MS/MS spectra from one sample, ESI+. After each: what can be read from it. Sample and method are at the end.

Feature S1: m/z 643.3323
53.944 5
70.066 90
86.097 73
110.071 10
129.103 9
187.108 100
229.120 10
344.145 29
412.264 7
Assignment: Fragments with one fitting formula: 129.103 C6H13N2O+, 110.071 C5H8N3+, 86.097 C5H12N+, 70.066 C4H8N+. RT 174 s.

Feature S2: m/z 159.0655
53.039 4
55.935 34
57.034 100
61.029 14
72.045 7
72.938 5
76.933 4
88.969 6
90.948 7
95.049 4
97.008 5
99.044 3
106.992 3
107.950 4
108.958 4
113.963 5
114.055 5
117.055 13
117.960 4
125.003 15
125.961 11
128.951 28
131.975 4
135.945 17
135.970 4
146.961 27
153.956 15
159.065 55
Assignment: Tentative composition C7H11O4+. RT 180 s.

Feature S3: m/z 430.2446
70.065 2
81.070 12 = C6H9+
84.081 11 = C5H10N+ tetrahydropyridinium (piperidine type)
86.097 3
99.044 8 = C5H7O2+
102.091 9 = C5H12NO+
115.039 10 = C5H7O3+
123.117 24 = C9H15+
159.066 30 = C7H11O4+
176.092 3
216.123 100 = C10H18NO4+
217.127 5
242.139 3
430.244 26 = C21H36NO8+ (precursor)
Assignment: [M+H]+ of C21H35NO8, probably COC(=O)CCC(=O)OCCN1C(C)(C)CC(OC(=O)CCC(=O)OC)CC1(C)C. Class: Carboxylic acids and derivatives. Estimated probability 0.78. RT 183 s.
Candidates for C21H35NO8 [M+H]+, with the chance of each: COC(=O)CCC(=O)OCCN1C(C)(C)CC(OC(=O)CCC(=O)OC)CC1(C)C 0.78; something else 0.22

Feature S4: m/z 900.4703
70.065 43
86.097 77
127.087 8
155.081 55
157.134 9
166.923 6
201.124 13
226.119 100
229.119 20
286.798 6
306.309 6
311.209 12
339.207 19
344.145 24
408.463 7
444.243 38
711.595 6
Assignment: Fragments with one fitting formula: 157.134 C8H17N2O+, 127.087 C6H11N2O+, 86.097 C5H12N+, 70.065 C4H8N+. RT 186 s.

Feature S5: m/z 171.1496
55.055 6 = C4H7+ (loss of C5H12N2O)
72.045 71 = C3H6NO+ (loss of C6H13N)
78.883 2
83.086 20 = C6H11+ (loss of C3H8N2O)
89.071 89 = C3H9N2O+ (loss of C6H10)
89.940 4
93.058 2
130.967 7
148.977 18
171.149 100 = C9H19N2O+ (precursor)
Assignment: Likely formula C9H18N2O ([M+H]+, ion C9H19N2O+). Estimated probability 0.90. RT 187 s.
Candidates for C9H18N2O [M+H]+, with the chance of each: 3-Cyclohexyl-1,1-dimethylurea, CN(C)C(=O)NC1CCCCC1 0.28; something else 0.72

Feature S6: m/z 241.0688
56.079 6
100.873 7
159.065 54 = C7H11O4+ (loss of C2H3NaO2)
163.016 7
181.047 100 = C7H10NaO4+ (loss of C2H4O2)
241.068 85 = C9H14NaO6+ (precursor)
Assignment: Tentatively triacetin, CC(=O)OCC(COC(C)=O)OC(C)=O (C9H14O6, [M+Na]+). Estimated probability 0.58. RT 189 s.
Candidates for C9H14O6 [M+Na]+, with the chance of each: triacetin, CC(=O)OCC(COC(C)=O)OC(C)=O 0.58; dimethyl 3-acetyloxypentanedioate, COC(=O)CC(CC(=O)OC)OC(C)=O 0.04; something else 0.38

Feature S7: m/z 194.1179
58.066 22 = C3H8N+ (loss of C8H8O2)
107.049 4 = C7H7O+ (loss of C4H9NO)
135.044 70 = C8H7O2+ (loss of C3H9N)
136.048 2
194.118 100 = C11H16NO2+ (precursor)
Assignment: Tentatively (4-carboxyphenyl)methyl-trimethylazanium, C[N+](C)(C)Cc1ccc(C(=O)O)cc1 (C11H16NO2, [M]+). Estimated probability 0.58. RT 191 s.
Candidates for C11H16NO2 [M]+, with the chance of each: (4-carboxyphenyl)methyl-trimethylazanium, C[N+](C)(C)Cc1ccc(C(=O)O)cc1 0.58; (3-carboxyphenyl)methyl-trimethylazanium, C[N+](C)(C)Cc1cccc(C(=O)O)c1 0.06; something else 0.36

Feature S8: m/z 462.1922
65.915 3
70.066 5 = C4H8N+
70.887 2
74.006 15 = C2H4NS+
76.022 15 = C2H6NS+
84.045 14 = C4H6NO+
86.097 5 = C5H12N+
90.935 3
95.085 6 = C7H11+
109.102 7 = C8H13+
116.017 4
130.050 22 = C5H8NO3+
131.045 5 = C4H7N2O3+
134.040 3
137.097 4 = C9H13O+
144.011 5 = C5H6NO2S+
155.107 6 = C9H15O2+
162.022 37 = C5H8NO3S+
177.033 100
179.049 27
190.813 3
217.916 4
225.744 3
230.121 11 = C11H20NO2S+
231.043 13
233.059 5
333.148 13 = C14H25N2O5S+ (loss of C5H7NO3)
387.160 6 = C17H27N2O6S+ (loss of C2H5NO2)
Assignment: Likely formula C19H31N3O8S ([M+H]+, ion C19H32N3O8S+). Class: Carboxylic acids and derivatives. Estimated probability 0.88. RT 196 s.

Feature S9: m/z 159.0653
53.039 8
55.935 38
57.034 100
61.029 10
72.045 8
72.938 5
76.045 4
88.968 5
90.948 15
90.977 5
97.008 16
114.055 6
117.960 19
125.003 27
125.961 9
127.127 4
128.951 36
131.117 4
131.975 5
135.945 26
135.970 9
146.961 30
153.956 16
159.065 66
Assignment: Tentative composition C7H11O4+. RT 213 s.

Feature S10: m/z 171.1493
55.055 7 = C4H7+ (loss of C5H12N2O)
72.045 79 = C3H6NO+ (loss of C6H13N)
83.086 18 = C6H11+ (loss of C3H8N2O)
89.071 100 = C3H9N2O+ (loss of C6H10)
92.049 3
93.057 2
107.950 4
125.961 6
130.967 7
148.977 20
171.150 100 = C9H19N2O+ (precursor)
Assignment: Likely formula C9H18N2O ([M+H]+, ion C9H19N2O+). Estimated probability 0.89. RT 218 s.
Candidates for C9H18N2O [M+H]+, with the chance of each: 3-Cyclohexyl-1,1-dimethylurea, CN(C)C(=O)NC1CCCCC1 0.28; something else 0.72

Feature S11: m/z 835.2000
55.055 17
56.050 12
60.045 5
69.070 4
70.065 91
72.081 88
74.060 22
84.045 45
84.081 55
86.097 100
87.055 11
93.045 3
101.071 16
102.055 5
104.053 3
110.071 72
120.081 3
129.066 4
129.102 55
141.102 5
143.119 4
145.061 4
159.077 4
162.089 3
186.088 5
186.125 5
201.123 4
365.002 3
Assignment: Fragments with one fitting formula: 129.102 C6H13N2O+, 110.071 C5H8N3+, 101.071 C4H9N2O+, 87.055 C3H7N2O+, 86.097 C5H12N+, 84.081 C5H10N+, 84.045 C4H6NO+, 74.060 C3H8NO+, 72.081 C4H10N+, 70.065 C4H8N+, 56.050 C3H6N+, 55.055 C4H7+. RT 219 s.

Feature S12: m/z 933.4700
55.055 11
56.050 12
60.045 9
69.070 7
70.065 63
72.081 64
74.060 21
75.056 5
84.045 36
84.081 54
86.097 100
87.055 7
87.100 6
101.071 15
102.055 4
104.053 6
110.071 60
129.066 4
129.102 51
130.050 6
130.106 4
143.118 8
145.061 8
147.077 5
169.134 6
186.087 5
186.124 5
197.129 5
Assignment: Fragments with one fitting formula: 169.134 C9H17N2O+, 145.061 C5H9N2O3+, 143.118 C7H15N2O+, 130.050 C5H8NO3+, 129.102 C6H13N2O+, 110.071 C5H8N3+, 101.071 C4H9N2O+, 87.055 C3H7N2O+, 86.097 C5H12N+, 84.081 C5H10N+, 84.045 C4H6NO+, 75.056 C2H7N2O+, 74.060 C3H8NO+, 72.081 C4H10N+, 70.065 C4H8N+, 69.070 C5H9+, 60.045 C2H6NO+, 56.050 C3H6N+, 55.055 C4H7+. RT 220 s.

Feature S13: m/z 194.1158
58.066 23 = C3H8N+ (loss of C8H8O2)
107.049 5 = C7H7O+ (loss of C4H9NO)
135.044 74 = C8H7O2+ (loss of C3H9N)
194.118 100 = C11H16NO2+ (precursor)
Assignment: Likely formula C11H15NO2 ([M+H]+, ion C11H16NO2+). Estimated probability 0.85. RT 221 s.
Candidates for C11H15NO2 [M+H]+, with the chance of each: Butyl 4-aminobenzoate, CCCCOC(=O)c1ccc(N)cc1 0.28; pentyl pyridine-4-carboxylate, CCCCCOC(=O)c1ccncc1 0.05; something else 0.67

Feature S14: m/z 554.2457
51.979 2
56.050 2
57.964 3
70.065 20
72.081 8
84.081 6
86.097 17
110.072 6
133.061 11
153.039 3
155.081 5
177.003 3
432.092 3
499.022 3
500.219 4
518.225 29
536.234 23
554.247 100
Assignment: Mass differences fit H2O to 536.234, 2 H2O to 518.225. Fragments with one fitting formula: 110.072 C5H8N3+, 86.097 C5H12N+, 84.081 C5H10N+, 72.081 C4H10N+, 70.065 C4H8N+, 56.050 C3H6N+. Ranked ion formulas (unconfirmed): C30H34F2N3O5+, score 0.17. RT 227 s.

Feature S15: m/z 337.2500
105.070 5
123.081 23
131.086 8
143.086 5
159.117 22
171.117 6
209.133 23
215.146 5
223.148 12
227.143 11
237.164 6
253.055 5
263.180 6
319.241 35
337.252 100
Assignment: Fragments with one fitting formula: 171.117 C13H15+, 159.117 C12H15+, 143.086 C11H11+, 131.086 C10H11+, 123.081 C8H11O+, 105.070 C8H9+. Ranked ion formulas (unconfirmed): C22H34NaO+, score 0.12. RT 230 s.

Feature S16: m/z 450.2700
67.055 4
81.070 5 = C6H9+
93.070 6 = C7H9+
95.086 4 = C7H11+
109.101 5 = C8H13+
119.086 7 = C9H11+
121.102 5 = C9H13+
126.022 64 = C2H8NO3S+
133.102 8 = C10H13+
135.117 46 = C10H15+
145.102 5 = C11H13+
147.117 83 = C11H15+
149.133 31 = C11H17+
159.117 8 = C12H15+
161.133 100 = C12H17+
163.112 7 = C11H15O+
175.149 6 = C13H19+
177.127 46 = C12H17O+
187.149 8 = C14H19+
189.127 4
201.164 7 = C15H21+
208.064 20 = C7H14NO4S+
288.126 5 = C13H22NO4S+ (loss of C12H18)
302.145 6
307.240 7
325.253 16 = C23H33O+ (loss of C2H7NO3S)
390.976 4
450.269 38 = C25H40NO4S+ (precursor)
Assignment: Tentatively CC(CC(=O)NCCS(=O)(=O)O)C1CCC2C3C(O)CC4CC(O)CCC4(C)C3CCC12C or a related isomer (C25H43NO6S, [M+H-2H2O]+). Estimated probability 0.67. RT 232 s.

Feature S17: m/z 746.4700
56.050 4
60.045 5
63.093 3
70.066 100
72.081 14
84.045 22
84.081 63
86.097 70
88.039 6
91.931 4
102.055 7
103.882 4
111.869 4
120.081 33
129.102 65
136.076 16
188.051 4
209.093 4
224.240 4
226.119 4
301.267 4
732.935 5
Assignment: Fragments with one fitting formula: 136.076 C8H10NO+, 129.102 C6H13N2O+, 120.081 C8H10N+, 102.055 C4H8NO2+, 88.039 C3H6NO2+, 86.097 C5H12N+, 84.081 C5H10N+, 84.045 C4H6NO+, 72.081 C4H10N+, 70.066 C4H8N+. RT 235 s.

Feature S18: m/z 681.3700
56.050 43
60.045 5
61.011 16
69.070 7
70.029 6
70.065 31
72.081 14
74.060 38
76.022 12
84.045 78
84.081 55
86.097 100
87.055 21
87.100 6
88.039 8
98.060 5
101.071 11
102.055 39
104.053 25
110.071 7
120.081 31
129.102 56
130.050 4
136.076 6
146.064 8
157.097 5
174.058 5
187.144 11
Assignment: Fragments with one fitting formula: 157.097 C7H13N2O2+, 136.076 C8H10NO+, 129.102 C6H13N2O+, 120.081 C8H10N+, 110.071 C5H8N3+, 102.055 C4H8NO2+, 101.071 C4H9N2O+, 98.060 C5H8NO+, 88.039 C3H6NO2+, 87.055 C3H7N2O+, 86.097 C5H12N+, 84.081 C5H10N+, 84.045 C4H6NO+, 74.060 C3H8NO+, 72.081 C4H10N+, 70.065 C4H8N+, 70.029 C3H4NO+, 69.070 C5H9+, 56.050 C3H6N+. RT 241 s.

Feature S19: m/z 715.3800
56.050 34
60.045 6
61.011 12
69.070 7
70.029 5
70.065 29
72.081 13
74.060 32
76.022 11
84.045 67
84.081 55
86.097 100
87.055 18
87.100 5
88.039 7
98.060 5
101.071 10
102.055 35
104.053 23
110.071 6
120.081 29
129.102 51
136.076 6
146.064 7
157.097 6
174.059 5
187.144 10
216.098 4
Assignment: Fragments with one fitting formula: 157.097 C7H13N2O2+, 136.076 C8H10NO+, 129.102 C6H13N2O+, 120.081 C8H10N+, 110.071 C5H8N3+, 102.055 C4H8NO2+, 101.071 C4H9N2O+, 98.060 C5H8NO+, 88.039 C3H6NO2+, 87.055 C3H7N2O+, 86.097 C5H12N+, 84.081 C5H10N+, 84.045 C4H6NO+, 74.060 C3H8NO+, 72.081 C4H10N+, 70.065 C4H8N+, 70.029 C3H4NO+, 69.070 C5H9+, 60.045 C2H6NO+, 56.050 C3H6N+. RT 243 s.

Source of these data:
Organism or sample type: Mus musculus
Instrument: Q Exactive
Study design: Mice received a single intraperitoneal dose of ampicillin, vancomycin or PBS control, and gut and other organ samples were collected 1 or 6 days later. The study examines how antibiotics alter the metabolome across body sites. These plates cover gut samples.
Extract: methanol-water (1:1)
Material: liver
Method: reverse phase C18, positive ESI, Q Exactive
Study: ABX 3D Mouse Plates 1-16
Repository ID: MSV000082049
